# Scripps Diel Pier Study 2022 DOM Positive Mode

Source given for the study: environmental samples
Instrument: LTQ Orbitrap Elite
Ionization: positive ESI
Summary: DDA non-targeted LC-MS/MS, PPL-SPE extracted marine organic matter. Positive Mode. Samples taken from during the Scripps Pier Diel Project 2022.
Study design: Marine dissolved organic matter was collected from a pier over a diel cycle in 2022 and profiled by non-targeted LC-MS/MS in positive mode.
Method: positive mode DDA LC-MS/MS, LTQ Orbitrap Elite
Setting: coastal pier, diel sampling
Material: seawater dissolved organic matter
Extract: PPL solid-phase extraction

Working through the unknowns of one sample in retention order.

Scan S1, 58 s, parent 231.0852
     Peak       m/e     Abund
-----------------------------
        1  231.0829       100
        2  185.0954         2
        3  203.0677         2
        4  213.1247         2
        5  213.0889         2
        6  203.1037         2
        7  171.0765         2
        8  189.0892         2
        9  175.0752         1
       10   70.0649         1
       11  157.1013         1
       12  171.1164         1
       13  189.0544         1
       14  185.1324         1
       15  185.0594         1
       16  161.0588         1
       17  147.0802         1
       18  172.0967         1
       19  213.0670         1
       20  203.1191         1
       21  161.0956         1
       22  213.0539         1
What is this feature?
Fragments with one fitting formula: 171.1164 C13H15+, 70.0649 C4H8N+. Formula: undetermined. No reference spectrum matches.

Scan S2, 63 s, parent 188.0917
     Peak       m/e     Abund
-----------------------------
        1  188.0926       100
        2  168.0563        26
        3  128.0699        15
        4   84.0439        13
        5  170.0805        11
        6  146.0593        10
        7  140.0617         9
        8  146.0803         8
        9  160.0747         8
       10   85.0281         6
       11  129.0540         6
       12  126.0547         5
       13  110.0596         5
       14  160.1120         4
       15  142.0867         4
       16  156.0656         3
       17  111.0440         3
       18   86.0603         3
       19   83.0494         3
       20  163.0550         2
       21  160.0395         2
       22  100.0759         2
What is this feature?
Losses from the precursor: H2O to 170.0805, C2H2O to 146.0803, CH2O2 to 142.0867, C2H4O2 to 128.0699. Fragments with one fitting formula: 170.0805 C8H12NO3+, 146.0803 C6H12NO3+, 129.0540 C6H9O3+, 128.0699 C6H10NO2+, 126.0547 C6H8NO2+, 111.0440 C6H7O2+, 110.0596 C6H8NO+, 85.0281 C4H5O2+, 84.0439 C4H6NO+, 83.0494 C5H7O+. Formula: undetermined. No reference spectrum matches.

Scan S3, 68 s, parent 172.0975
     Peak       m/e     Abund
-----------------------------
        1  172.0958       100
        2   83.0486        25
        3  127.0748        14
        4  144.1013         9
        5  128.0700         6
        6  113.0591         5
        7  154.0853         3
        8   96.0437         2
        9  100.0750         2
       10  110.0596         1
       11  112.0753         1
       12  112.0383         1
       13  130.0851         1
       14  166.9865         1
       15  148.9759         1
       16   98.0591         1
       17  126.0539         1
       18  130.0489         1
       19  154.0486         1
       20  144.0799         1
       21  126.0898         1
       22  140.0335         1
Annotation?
Likely formula C8H13NO3 ([M+H]+, ion C8H14NO3+).
Fragment ions: 83.0486 C5H7O+ (loss of C3H7NO2) | 96.0437 C5H6NO+ (loss of C3H8O2) | 98.0591 C5H8NO+ (loss of C3H6O2) | 100.0750 C5H10NO+ (loss of C3H4O2) | 110.0596 C6H8NO+ (loss of C2H6O2) | 112.0383 C5H6NO2+ (loss of C3H8O) | 112.0753 C6H10NO+ (loss of C2H4O2) | 113.0591 C6H9O2+ (loss of C2H5NO) | 127.0748 C7H11O2+ (loss of CH3NO) | 128.0700 C6H10NO2+ (loss of C2H4O) | 130.0851 C6H12NO2+ (loss of C2H2O) | 144.1013 C7H14NO2+ (loss of CO) | 154.0853 C8H12NO2+ (loss of H2O) | 172.0958 C8H14NO3+ precursor
Ranked candidates for C8H13NO3 [M+H]+: 1,4-dioxa-8-azaspiro[4.5]decane-8-carbaldehyde, O=CN1CCC2(CC1)OCCO2 0.35 | 1,4-dioxa-9-azaspiro[4.5]decane-9-carbaldehyde, O=CN1CCCC2(C1)OCCO2 0.07 | not listed 0.58

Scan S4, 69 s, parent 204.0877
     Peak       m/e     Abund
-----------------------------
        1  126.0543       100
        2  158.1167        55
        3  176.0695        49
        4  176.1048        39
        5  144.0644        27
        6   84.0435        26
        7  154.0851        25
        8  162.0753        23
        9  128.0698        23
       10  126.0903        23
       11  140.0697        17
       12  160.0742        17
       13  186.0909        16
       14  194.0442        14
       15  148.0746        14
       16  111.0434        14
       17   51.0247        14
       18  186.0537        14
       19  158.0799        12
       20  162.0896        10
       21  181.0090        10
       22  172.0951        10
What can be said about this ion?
Fragments with one fitting formula: 162.0753 C6H12NO4+, 140.0697 C7H10NO2+, 128.0698 C6H10NO2+, 126.0543 C6H8NO2+, 111.0434 C6H7O2+, 84.0435 C4H6NO+. Formula: undetermined. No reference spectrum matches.

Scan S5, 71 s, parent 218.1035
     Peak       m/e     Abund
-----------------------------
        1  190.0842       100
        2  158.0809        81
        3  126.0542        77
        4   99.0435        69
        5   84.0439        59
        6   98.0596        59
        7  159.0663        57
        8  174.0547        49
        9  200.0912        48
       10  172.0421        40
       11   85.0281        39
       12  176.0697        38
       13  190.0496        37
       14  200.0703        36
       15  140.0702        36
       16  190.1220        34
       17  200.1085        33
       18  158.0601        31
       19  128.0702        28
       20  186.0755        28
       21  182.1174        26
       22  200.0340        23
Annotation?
Losses from the precursor: H2O to 200.0912, CH4O to 186.0755, C2H4O2 to 158.0809. Fragments with one fitting formula: 158.0809 C7H12NO3+, 140.0702 C7H10NO2+, 128.0702 C6H10NO2+, 126.0542 C6H8NO2+, 99.0435 C5H7O2+, 98.0596 C5H8NO+, 85.0281 C4H5O2+, 84.0439 C4H6NO+. Formula: undetermined. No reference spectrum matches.

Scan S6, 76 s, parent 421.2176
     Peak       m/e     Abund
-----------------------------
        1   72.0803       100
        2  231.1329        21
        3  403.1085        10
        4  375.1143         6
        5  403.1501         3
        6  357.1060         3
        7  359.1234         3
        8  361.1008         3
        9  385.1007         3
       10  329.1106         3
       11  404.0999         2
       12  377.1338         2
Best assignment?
Fragments with one fitting formula: 72.0803 C4H10N+. Candidate ion formulas, none certain: C18H33N2O9+ (score 0.09, explains 36%). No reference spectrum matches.

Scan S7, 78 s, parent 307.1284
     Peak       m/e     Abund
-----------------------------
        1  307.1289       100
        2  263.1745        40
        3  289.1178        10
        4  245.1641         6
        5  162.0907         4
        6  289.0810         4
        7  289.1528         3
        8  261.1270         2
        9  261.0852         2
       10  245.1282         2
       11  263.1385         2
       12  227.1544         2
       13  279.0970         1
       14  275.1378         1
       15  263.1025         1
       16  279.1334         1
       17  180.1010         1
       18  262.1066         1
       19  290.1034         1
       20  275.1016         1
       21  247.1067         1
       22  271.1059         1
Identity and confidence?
Ion formula probably C15H19N2O5+. A better scan would help confirm this.

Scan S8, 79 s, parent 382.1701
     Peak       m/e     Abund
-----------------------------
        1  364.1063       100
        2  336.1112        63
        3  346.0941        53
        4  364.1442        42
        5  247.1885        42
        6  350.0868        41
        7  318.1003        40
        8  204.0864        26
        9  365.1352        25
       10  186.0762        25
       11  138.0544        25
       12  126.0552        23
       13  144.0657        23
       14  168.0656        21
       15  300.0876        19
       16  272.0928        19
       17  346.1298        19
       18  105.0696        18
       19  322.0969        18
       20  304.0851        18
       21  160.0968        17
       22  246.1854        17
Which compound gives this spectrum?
Ion formula probably C15H28NO10+. A better scan would help confirm this.
